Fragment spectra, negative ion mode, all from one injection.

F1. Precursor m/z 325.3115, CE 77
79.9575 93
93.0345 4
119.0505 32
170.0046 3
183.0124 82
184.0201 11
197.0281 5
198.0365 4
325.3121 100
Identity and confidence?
Ion formula probably C21H41O2-. The spectrum may be mixed. tR 53 s.

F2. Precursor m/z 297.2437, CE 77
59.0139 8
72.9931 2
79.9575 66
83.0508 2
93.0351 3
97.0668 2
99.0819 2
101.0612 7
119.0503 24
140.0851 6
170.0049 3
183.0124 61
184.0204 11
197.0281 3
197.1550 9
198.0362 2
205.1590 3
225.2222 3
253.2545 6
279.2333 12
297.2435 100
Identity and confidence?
C18H33O3-; most likely C18H34O3 as [M-H]-. No structure assigned. The spectrum may be mixed. tR 53 s.

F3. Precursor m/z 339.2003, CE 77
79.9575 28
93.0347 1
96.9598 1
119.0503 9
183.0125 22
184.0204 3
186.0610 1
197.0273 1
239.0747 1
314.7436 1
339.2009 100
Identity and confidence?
Likely calcium adduct ion: CaC13H35N2O3S-. Confidence 0.50. The spectrum may be mixed. tR 54 s.

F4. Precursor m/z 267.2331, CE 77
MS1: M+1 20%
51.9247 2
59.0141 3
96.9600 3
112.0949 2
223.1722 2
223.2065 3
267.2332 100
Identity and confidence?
The ion is C17H31O2-. Possibly formed in the source. tR 54 s.

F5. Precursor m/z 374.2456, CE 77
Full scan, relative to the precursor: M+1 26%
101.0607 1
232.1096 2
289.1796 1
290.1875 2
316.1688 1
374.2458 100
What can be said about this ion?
Tentatively CC(C)(C)C(=O)Nc1cc(NC(=O)C(C)(C)C)cc(NC(=O)C(C)(C)C)c1 (C21H33N3O3, [M-H]-). Class: Benzene and substituted derivatives. Confidence 0.65. tR 54 s.
Candidates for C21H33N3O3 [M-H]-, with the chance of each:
- 65% CC(C)(C)C(=O)Nc1cc(NC(=O)C(C)(C)C)cc(NC(=O)C(C)(C)C)c1
- 3% CC(C)(C)C(=O)Nc1ccc(NC(=O)C(C)(C)C)c(NC(=O)C(C)(C)C)c1
- 32% not listed
Peak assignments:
- 101.0607: C5H9O2-
- 232.1096: C12H14N3O2- (C9H18O lost)
- 289.1796: C16H23N3O2-•
- 290.1875: C16H24N3O2- (C5H8O lost)
- 374.2458: C21H32N3O3- (precursor)

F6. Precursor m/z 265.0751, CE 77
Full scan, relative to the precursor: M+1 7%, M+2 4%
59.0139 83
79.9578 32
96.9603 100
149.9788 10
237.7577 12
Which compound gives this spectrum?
Ion formula probably C10H17O6S-. This scan alone may not settle the call. Confidence 0.89. tR 55 s.
Peak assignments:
- 59.0139: C2H3O2-
- 96.9603: HO4S- (C10H16O2 lost)

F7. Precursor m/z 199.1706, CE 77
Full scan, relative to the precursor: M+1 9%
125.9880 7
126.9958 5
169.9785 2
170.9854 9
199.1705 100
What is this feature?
The ion is C12H23O2-. tR 56 s.

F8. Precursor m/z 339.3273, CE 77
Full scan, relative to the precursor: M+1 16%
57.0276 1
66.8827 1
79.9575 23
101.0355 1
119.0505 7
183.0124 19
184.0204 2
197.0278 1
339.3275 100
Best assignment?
Ion formula probably C22H43O2-. tR 56 s.

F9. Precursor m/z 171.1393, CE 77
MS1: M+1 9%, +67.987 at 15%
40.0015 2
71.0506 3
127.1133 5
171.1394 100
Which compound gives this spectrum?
C10H19O2-; most likely C10H20O2 as [M-H]-. No structure assigned. Confidence 0.85. tR 56 s.
Peak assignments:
- 71.0506: C4H7O- (C6H12O lost)
- 127.1133: C8H15O- (C2H4O lost)
- 171.1394: C10H19O2- (precursor)

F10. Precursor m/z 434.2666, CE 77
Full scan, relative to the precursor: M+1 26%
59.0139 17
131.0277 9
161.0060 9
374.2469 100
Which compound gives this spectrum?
Ion formula probably C23H36N3O5-. tR 58 s.

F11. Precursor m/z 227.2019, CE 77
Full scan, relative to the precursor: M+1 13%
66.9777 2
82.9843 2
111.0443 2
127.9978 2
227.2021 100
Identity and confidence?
The ion is C14H27O2-. Possibly formed in the source. tR 58 s.

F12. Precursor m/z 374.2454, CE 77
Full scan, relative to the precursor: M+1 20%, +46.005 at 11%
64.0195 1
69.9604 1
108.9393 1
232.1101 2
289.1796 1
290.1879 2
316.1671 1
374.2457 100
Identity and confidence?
Tentatively CC(C)(C)C(=O)Nc1cc(NC(=O)C(C)(C)C)cc(NC(=O)C(C)(C)C)c1 (C21H33N3O3, [M-H]-). Class: Benzene and substituted derivatives. Confidence 0.54. tR 58 s.
Candidates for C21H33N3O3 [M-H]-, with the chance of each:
- 54% CC(C)(C)C(=O)Nc1cc(NC(=O)C(C)(C)C)cc(NC(=O)C(C)(C)C)c1
- 46% not listed
Peak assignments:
- 64.0195: C4H2N-
- 232.1101: C12H14N3O2- (C9H18O lost)
- 289.1796: C16H23N3O2-•
- 290.1879: C16H24N3O2- (C5H8O lost)
- 316.1671: C17H22N3O3- (C4H10 lost)
- 374.2457: C21H32N3O3- (precursor)

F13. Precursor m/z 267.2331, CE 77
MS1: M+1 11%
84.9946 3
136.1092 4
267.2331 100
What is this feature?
Ion formula probably C17H31O2-. This scan alone may not settle the call. tR 59 s.

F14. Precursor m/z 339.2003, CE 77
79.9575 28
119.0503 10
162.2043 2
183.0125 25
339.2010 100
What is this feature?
Likely calcium adduct ion: CaC13H35N2O3S-. Confidence 0.50. The spectrum may be mixed. tR 59 s.

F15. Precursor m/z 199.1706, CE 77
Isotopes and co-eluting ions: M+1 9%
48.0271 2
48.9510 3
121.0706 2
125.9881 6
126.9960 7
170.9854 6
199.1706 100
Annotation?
The ion is C12H23O2-. tR 59 s.

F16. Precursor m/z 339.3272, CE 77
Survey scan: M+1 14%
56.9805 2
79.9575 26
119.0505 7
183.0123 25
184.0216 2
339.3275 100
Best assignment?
Ion formula probably C22H43O2-. tR 60 s.

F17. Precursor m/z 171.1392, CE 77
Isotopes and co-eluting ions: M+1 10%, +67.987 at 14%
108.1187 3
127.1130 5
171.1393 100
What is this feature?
C10H19O2-; most likely C10H20O2 as [M-H]-. No structure assigned. This scan alone may not settle the call. Confidence 0.86. tR 60 s.
Peak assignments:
- 127.1130: C8H15O- (C2H4O lost)
- 171.1393: C10H19O2- (precursor)

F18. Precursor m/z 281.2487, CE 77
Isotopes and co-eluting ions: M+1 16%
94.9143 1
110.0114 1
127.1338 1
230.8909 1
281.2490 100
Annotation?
The ion is C18H33O2-. Possibly formed in the source. tR 61 s.

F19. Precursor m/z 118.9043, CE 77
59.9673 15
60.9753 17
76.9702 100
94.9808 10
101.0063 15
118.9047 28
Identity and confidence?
Reads as inorganic or metal-containing ion. Confidence 0.80. tR 61 s.

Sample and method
Source: Escherichia coli
Instrument: Thermo Orbitrap Exploris 240
Preparation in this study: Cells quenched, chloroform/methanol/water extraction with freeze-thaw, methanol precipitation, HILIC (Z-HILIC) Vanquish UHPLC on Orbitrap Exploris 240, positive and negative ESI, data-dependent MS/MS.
This injection: material: bacterial cell pellet; time: 2 h; strain: clinical isolate; dose: 4x MIC
Project: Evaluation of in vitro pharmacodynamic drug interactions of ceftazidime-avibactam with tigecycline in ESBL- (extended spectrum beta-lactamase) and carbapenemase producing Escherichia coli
